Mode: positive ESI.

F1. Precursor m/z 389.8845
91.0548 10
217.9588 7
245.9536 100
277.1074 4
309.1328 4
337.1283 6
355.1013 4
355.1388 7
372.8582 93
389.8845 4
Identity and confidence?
Precursor loses NH3 to 372.8582. Small ions: 91.0548 C7H7+. Retention time: 4.1 min.

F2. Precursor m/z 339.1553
251.1394 44 C13H19N2O3+ (loss of C3H4O3)
261.1214 25
262.1075 26 C14H16NO4+ (loss of C2H7NO2)
279.1336 31 C14H19N2O4+ (loss of C2H4O2)
290.1018 24
307.1292 87 C15H19N2O5+ (loss of CH4O)
321.1420 51
322.1293 45 C16H20NO6+ (loss of NH3)
324.1679 51
339.1544 100 precursor
Best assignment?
Ion formula C16H23N2O6+; adduct and structure open. This scan alone may not settle the call. (p = 0.95). Retention time: 4.2 min.

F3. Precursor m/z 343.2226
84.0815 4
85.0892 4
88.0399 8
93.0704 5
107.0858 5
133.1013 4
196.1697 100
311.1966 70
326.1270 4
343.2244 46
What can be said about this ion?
Ranked ion formulas (unconfirmed): C17H31N2O5+ (score 0.61, explains 84%). The first would be C17H30N2O5 as [M+H]+. If C17H31N2O5+: peaks explained: 311.1966 C16H27N2O4+, 196.1697 C12H22NO+, 107.0858 C8H11+, 93.0704 C7H9+, 88.0399 C3H6NO2+. Precursor loses CH4O to 311.1966. Retention time: 4.2 min.

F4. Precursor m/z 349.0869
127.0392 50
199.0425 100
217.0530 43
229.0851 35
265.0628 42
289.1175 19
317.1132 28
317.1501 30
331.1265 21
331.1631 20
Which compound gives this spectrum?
Probably not a sample metabolite as such: calcium adduct ion, CaC12H23NO6S+. (p = 0.56). Retention time: 4.3 min.

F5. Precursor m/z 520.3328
87.0447 12 C4H7O2+
89.0603 100 C4H9O2+ (*CCOCCO)
133.0861 72 C6H13O3+ (*CCOCCOCCO)
149.0598 6 C9H9O2+
177.1124 17 C8H17O4+ (*CCOCCOCCOCCO)
449.1449 6
467.1516 7
485.1414 6
502.1822 7
503.3035 9
What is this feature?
[M+NH4]+ of C22H46O12, probably undecaethylene glycol, OCCOCCOCCOCCOCCOCCOCCOCCOCCOCCOCCO. Likely class: Organooxygen compounds. (p = 0.87). Retention time: 4.3 min.
Possible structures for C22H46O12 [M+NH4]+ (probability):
undecaethylene glycol, OCCOCCOCCOCCOCCOCCOCCOCCOCCOCCOCCO (0.87)
none of these (0.13)

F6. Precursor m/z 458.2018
359.1500 55 C20H23O6+ (loss of CH9NO4)
363.1076 60 C18H19O8+ (loss of C3H13NO2)
377.1229 73 C19H21O8+ (loss of C2H11NO2)
377.1608 63 C20H25O7+ (loss of CH7NO3)
395.1309 65
405.1173 73
405.1555 75 C21H25O8+ (loss of 2 H2O + NH3)
423.1280 100
423.1689 71
441.1310 56
Which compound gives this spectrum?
Ion formula C21H32NO10+; adduct and structure open. (p = 0.99). Retention time: 4.3 min.

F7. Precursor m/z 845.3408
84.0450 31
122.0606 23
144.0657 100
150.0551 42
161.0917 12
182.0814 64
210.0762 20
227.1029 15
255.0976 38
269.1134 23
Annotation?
Small ions: 144.0657 C6H10NO3+, 122.0606 C7H8NO+, 84.0450 C4H6NO+. Retention time: 4.4 min.

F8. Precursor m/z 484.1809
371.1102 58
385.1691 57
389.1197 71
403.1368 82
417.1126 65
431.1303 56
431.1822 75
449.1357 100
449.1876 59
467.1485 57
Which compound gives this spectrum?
Best ion formula, uncertain: C22H30NO11+. Retention time: 4.8 min.

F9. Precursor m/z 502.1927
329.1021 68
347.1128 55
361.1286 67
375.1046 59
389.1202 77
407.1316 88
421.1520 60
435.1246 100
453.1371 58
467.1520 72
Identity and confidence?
Best ion formula, uncertain: C22H32NO12+. Retention time: 5.1 min.

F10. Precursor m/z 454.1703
341.1393 62 C20H21O5+
359.1128 64 C19H19O7+ (loss of C2H9NO3)
373.1278 57 C20H21O7+ (loss of CH7NO3)
373.1661 68
391.1342 62
401.1636 80
405.1126 59
419.1320 91
419.1724 100
437.1437 73 C21H25O10+ (loss of NH3)
What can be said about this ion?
Ion C21H28NO10+, likely [M+NH4]+ of C21H24O10; structure open. This scan alone may not settle the call. (p = 0.80). Retention time: 5.1 min.

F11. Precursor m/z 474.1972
301.1072 65
319.1177 63
361.1284 89 C19H21O7+
379.1403 85 C19H23O8+ (loss of C2H9NO3)
389.1188 60
393.1582 59
407.1332 83 C20H23O9+ (loss of CH9NO2)
421.1450 66
425.1469 66 C20H25O10+ (loss of CH7NO)
439.1588 100
Best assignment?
Ion C21H32NO11+, likely [M+NH4]+ of C21H28O11; structure open. (p = 0.91). Retention time: 5.4 min.

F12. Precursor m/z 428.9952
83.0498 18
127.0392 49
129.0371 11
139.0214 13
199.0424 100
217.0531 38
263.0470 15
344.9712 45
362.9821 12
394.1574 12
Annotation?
Small ions: 127.0392 C6H7O3+, 83.0498 C5H7O+. Retention time: 5.5 min.

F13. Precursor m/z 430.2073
317.1386 80 C18H21O5+
335.1123 95 C17H19O7+ (loss of C3H13NO2)
349.1279 65 C18H21O7+ (loss of C2H11NO2)
363.1068 75
363.1444 69 C19H23O7+ (loss of CH9NO2)
367.1388 65 C18H23O8+ (loss of C2H9NO)
377.1600 75 C20H25O7+ (loss of 2 H2O + NH3)
381.1176 88
395.1330 100
395.1710 78 C20H27O8+ (loss of H2O + NH3)
What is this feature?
Ion C20H32NO9+, likely [M+NH4]+ of C20H28O9; structure open. (p = 0.98). Retention time: 5.6 min.

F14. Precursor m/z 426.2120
331.1174 69 C18H19O6+ (loss of C3H13NO2)
331.1546 52 C19H23O5+ (loss of C2H9NO3)
345.1702 65 C20H25O5+ (loss of CH7NO3)
349.1284 51 C18H21O7+ (loss of C3H11NO)
363.1433 58
373.1651 62 C21H25O6+ (loss of 2 H2O + NH3)
377.1228 61
391.1373 100
391.1765 96 C21H27O7+ (loss of H2O + NH3)
409.1486 83
Identity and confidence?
Ion C21H32NO8+, likely [M+NH4]+ of C21H28O8; structure open. (p = 0.98). Retention time: 5.9 min.

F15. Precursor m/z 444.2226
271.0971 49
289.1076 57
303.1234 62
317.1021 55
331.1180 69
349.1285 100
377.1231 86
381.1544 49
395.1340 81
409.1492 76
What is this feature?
Ion C21H34NO9+, likely [M+NH4]+ of C21H30O9; structure open. Much of the strong signal is not assigned to this ion. Retention time: 6.0 min.

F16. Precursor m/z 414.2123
301.1068 59 C17H17O5+
301.1434 59 C18H21O4+
319.1175 90 C17H19O6+ (loss of C3H13NO2)
337.1280 61 C17H21O7+ (loss of C3H11NO)
347.1122 65
351.1434 61 C18H23O7+ (loss of C2H9NO)
365.1230 83
379.1377 100
379.1763 85 C20H27O7+ (loss of H2O + NH3)
397.1486 68
Identity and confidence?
Ion C20H32NO8+, likely [M+NH4]+ of C20H28O8; structure open. (p = 0.99). Retention time: 6.1 min.

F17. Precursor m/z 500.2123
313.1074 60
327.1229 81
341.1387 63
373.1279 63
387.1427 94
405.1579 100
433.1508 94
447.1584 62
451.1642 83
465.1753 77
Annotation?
Ion C23H34NO11+, likely [M+NH4]+ of C23H30O11; structure open. Retention time: 6.1 min.

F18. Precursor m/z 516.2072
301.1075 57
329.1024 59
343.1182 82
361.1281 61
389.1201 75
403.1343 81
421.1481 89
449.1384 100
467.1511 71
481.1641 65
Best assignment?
Best ion formula, uncertain: C23H34NO12+. Retention time: 6.1 min.

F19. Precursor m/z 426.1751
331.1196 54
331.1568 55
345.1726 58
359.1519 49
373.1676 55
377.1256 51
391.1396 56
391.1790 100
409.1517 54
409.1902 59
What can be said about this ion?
Best ion formula, uncertain: C20H28NO9+. This ion alone may not settle the call. Retention time: 6.2 min.

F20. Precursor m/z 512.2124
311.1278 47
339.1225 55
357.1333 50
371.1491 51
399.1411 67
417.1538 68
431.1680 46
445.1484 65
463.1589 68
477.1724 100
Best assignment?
Ion C24H34NO11+, likely [M+NH4]+ of C24H30O11; structure open. Retention time: 6.2 min.

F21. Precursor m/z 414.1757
259.0970 66
301.1436 68 C18H21O4+
319.1178 94 C17H19O6+ (loss of C2H9NO3)
347.1122 70 C18H19O7+ (loss of CH9NO2)
347.1496 67
361.1648 69
365.1233 97 C18H21O8+ (loss of CH7NO)
379.1377 100
379.1763 98
397.1483 73
What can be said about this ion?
Ion C19H28NO9+, likely [M+NH4]+ of C19H24O9; structure open. (p = 1.00). Retention time: 6.2 min.

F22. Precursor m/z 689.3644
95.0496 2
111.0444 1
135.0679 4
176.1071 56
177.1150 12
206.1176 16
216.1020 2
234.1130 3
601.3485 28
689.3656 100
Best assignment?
Ranked ion formulas (unconfirmed): C36H53N2O11+ (score 0.24, explains 95%). Retention time: 6.4 min.

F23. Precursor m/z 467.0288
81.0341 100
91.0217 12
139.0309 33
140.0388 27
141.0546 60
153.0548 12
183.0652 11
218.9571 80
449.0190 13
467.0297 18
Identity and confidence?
Precursor loses H2O to 449.0190. Small ions: 153.0548 C8H9O3+, 141.0546 C7H9O3+, 81.0341 C5H5O+. Retention time: 6.5 min.

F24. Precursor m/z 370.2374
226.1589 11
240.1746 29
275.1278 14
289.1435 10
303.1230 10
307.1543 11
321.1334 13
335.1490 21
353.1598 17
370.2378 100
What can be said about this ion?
Best ion formula, uncertain: C23H32NO3+. Retention time: 6.5 min.

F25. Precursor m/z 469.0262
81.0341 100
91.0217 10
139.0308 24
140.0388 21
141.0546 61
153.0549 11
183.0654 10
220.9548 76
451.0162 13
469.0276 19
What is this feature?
Precursor loses H2O to 451.0162. Small ions: 153.0549 C8H9O3+, 141.0546 C7H9O3+, 81.0341 C5H5O+. Retention time: 6.5 min.

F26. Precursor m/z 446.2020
259.0966 57
273.1122 57
291.1228 60
301.1071 56 C17H17O5+
319.1176 84 C17H19O6+
337.1282 57 C17H21O7+
351.1438 94 C18H23O7+ (loss of C2H9NO3)
379.1382 100
397.1500 74 C19H25O9+ (loss of CH7NO)
411.1677 60 C20H27O9+ (loss of H2O + NH3)
What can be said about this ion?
Ion C20H32NO10+, likely [M+NH4]+ of C20H28O10; structure open. (p = 0.99). Retention time: 6.5 min.

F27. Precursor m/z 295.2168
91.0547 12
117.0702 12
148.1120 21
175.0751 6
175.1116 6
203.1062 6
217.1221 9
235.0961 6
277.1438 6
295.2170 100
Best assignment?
Ion formula C20H27N2+; adduct and structure open. This scan alone may not settle the call. Retention time: 6.7 min.

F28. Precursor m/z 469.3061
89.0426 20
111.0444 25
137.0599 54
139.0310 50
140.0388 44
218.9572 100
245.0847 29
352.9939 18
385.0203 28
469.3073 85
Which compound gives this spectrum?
Small ions: 111.0444 C6H7O2+. Retention time: 7.0 min.

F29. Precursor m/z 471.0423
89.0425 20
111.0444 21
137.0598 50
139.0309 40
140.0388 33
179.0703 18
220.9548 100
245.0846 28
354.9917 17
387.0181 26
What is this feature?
Small ions: 111.0444 C6H7O2+. Retention time: 7.0 min.

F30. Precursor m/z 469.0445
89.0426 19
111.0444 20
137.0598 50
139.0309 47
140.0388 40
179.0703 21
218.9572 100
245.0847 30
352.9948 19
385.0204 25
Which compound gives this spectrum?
Small ions: 111.0444 C6H7O2+. Retention time: 7.0 min.

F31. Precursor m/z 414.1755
287.1275 62 C17H19O4+
301.1434 69 C18H21O4+
319.1173 58 C17H19O6+ (loss of C2H9NO3)
319.1542 88 C18H23O5+ (loss of CH5NO4)
337.1281 55 C17H21O7+ (loss of C2H7NO2)
347.1492 79
361.1642 52
365.1217 68
365.1601 87
379.1756 100
Best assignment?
Ion C19H28NO9+, likely [M+NH4]+ of C19H24O9; structure open. (p = 0.96). Retention time: 7.0 min.

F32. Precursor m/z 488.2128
301.1076 67
315.1233 71
333.1337 69
343.1176 60 C19H19O6+
361.1286 91 C19H21O7+
375.1427 61
379.1388 74 C19H23O8+
393.1544 100 C20H25O8+ (loss of C2H9NO3)
421.1444 82
439.1590 67
Annotation?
Ion C22H34NO11+, likely [M+NH4]+ of C22H30O11; structure open. (p = 0.75). Retention time: 7.2 min.

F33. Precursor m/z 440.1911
257.1171 66 C16H17O3+
327.1595 77 C20H23O4+
345.1333 90 C19H21O6+ (loss of C2H9NO3)
345.1707 72 C20H25O5+ (loss of CH5NO4)
363.1440 74 C19H23O7+ (loss of C2H7NO2)
373.1658 73
391.1380 86
405.1527 75
405.1920 100
423.1563 78
What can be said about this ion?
Ion C21H30NO9+, likely [M+NH4]+ of C21H26O9; structure open. (p = 0.95). Retention time: 7.2 min.

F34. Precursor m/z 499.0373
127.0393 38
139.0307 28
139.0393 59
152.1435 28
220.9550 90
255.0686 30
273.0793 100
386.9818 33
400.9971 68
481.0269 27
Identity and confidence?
Precursor loses H2O to 481.0269. Small ions: 152.1435 C10H18N+, 139.0393 C7H7O3+, 127.0393 C6H7O3+. Retention time: 7.3 min.

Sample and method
Source given for the study: environmental samples
MS platform: Q Exactive
Preparation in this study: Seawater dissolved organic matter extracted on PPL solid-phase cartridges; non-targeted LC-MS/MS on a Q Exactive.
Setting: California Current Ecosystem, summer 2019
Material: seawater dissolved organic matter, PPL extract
Extract: PPL solid-phase extraction
Dataset: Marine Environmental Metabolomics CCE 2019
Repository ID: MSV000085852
